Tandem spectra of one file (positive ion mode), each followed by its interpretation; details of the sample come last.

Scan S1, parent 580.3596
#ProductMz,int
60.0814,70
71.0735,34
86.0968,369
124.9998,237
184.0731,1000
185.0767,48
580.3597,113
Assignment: Likely formula C28H54NO9P ([M+H]+, ion C28H55NO9P+). Estimated probability 0.79. Retention time: 178 s.
Annotated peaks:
  60.0814 = C3H10N+
  86.0968 = C5H12N+
  124.9998 = C2H6O4P+
  184.0731 = C5H15NO4P+
  580.3597 = C28H55NO9P+ precursor

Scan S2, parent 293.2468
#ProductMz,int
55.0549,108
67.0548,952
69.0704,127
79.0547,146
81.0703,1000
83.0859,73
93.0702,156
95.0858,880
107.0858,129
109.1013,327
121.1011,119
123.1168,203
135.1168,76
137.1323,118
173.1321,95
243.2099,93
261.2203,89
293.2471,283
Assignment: A weak lead: FA 18:3 methyl ester, C19H32O2, [M+H]+. Estimated probability 0.84. Retention time: 190 s.
Annotated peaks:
  55.0549 = C4H7+
  67.0548 = C5H7+
  69.0704 = C5H9+
  79.0547 = C6H7+
  81.0703 = C6H9+
  83.0859 = C6H11+
  93.0702 = C7H9+
  95.0858 = C7H11+
  107.0858 = C8H11+
  109.1013 = C8H13+
  121.1011 = C9H13+
  123.1168 = C9H15+
  135.1168 = C10H15+
  137.1323 = C10H17+
  243.2099 = C18H27+
  293.2471 = C19H33O2+ precursor

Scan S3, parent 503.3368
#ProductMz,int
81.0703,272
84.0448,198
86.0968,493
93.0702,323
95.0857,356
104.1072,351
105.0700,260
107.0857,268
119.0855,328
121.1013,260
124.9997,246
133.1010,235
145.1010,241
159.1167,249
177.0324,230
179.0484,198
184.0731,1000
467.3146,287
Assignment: Small ions: 159.1167 C12H15+, 145.1010 C11H13+, 133.1010 C10H13+, 121.1013 C9H13+, 119.0855 C9H11+, 107.0857 C8H11+, 105.0700 C8H9+, 104.1072 C5H14NO+, 95.0857 C7H11+, 93.0702 C7H9+, 86.0968 C5H12N+, 84.0448 C4H6NO+, 81.0703 C6H9+. Possible markers: 104.1072 (choline), 84.0448 (glutamate or glutamine fragment). Retention time: 152 s.

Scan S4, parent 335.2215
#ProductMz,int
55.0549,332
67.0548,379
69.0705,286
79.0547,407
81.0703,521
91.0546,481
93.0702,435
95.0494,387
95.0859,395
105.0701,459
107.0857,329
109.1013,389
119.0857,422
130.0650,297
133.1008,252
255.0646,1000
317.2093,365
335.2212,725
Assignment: The ion is C20H31O4+. Estimated probability 1.00. Retention time: 150 s.
Possible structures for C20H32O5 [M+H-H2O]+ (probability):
  0.18 PGI2, CCCCCC(O)C=CC1C(O)CC2OC(=CCCCC(=O)O)CC21
  0.18 CCCCCC(O)C=CC1C(O)CC2COC(=CCCCC(=O)O)C21
  0.64 not listed
Annotated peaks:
  55.0549 = C4H7+
  67.0548 = C5H7+
  69.0705 = C5H9+
  79.0547 = C6H7+
  81.0703 = C6H9+
  91.0546 = C7H7+
  93.0702 = C7H9+
  95.0494 = C6H7O+
  95.0859 = C7H11+
  105.0701 = C8H9+
  107.0857 = C8H11+
  109.1013 = C8H13+
  119.0857 = C9H11+
  133.1008 = C10H13+
  335.2212 = C20H31O4+ precursor

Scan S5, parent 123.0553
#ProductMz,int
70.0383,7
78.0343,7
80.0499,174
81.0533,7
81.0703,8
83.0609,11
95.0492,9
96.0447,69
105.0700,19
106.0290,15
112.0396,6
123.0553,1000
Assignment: [M+H]+ of C6H6N2O; best candidate, uncertain: Nicotinamide, NC(=O)c1cccnc1. Estimated probability 0.58. Retention time: 191 s.
Possible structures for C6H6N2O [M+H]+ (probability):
  0.58 Nicotinamide, NC(=O)c1cccnc1
  0.42 not listed
Annotated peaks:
  78.0343 = C5H4N+
  80.0499 = C5H6N+
  96.0447 = C5H6NO+
  106.0290 = C6H4NO+
  123.0553 = C6H7N2O+ precursor

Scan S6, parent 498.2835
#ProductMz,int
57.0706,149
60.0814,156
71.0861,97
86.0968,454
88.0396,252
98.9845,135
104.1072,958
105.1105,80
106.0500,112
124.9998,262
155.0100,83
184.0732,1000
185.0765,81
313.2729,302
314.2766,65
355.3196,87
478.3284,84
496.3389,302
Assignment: A weak lead: LPS 16:0, C22H44NO9P, [M+H]+. Estimated probability 0.68. Retention time: 193 s.
Annotated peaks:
  57.0706 = C4H9+
  60.0814 = C3H10N+
  71.0861 = C5H11+
  86.0968 = C5H12N+
  88.0396 = C3H6NO2+
  98.9845 = H4O4P+
  104.1072 = C5H14NO+
  106.0500 = C3H8NO3+
  124.9998 = C2H6O4P+
  155.0100 = C3H8O5P+
  184.0732 = C5H15NO4P+
  313.2729 = C19H37O3+

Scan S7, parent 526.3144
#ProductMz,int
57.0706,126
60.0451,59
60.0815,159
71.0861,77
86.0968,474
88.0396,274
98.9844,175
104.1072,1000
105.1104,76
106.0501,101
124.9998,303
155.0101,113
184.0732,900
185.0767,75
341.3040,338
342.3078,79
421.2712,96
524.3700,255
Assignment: A weak lead: LPS 18:0, C24H48NO9P, [M+H]+. Estimated probability 0.60. Retention time: 189 s.
Annotated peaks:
  57.0706 = C4H9+
  60.0451 = C2H6NO+
  60.0815 = C3H10N+
  71.0861 = C5H11+
  86.0968 = C5H12N+
  88.0396 = C3H6NO2+
  98.9844 = H4O4P+
  104.1072 = C5H14NO+
  106.0501 = C3H8NO3+
  124.9998 = C2H6O4P+
  155.0101 = C3H8O5P+
  184.0732 = C5H15NO4P+
  341.3040 = C21H41O3+
  421.2712 = C21H42O6P+

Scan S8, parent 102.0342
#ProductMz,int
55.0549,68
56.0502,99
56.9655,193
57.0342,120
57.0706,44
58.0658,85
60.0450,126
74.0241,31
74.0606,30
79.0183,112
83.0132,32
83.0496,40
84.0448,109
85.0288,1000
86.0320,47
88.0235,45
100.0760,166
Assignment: No confident match or formula. Retention time: 154 s.

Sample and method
Species: Mus musculus
MS platform: Q Exactive Plus
Preparation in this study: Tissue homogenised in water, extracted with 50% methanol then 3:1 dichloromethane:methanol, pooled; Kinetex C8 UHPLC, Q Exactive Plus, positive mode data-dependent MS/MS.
Run details: material: liver; method: C8 column, positive mode, Q Exactive Plus; health: healthy; time: 17 days after infection; strain: C3H/HeJ; treatment: uninfected, no treatment
Data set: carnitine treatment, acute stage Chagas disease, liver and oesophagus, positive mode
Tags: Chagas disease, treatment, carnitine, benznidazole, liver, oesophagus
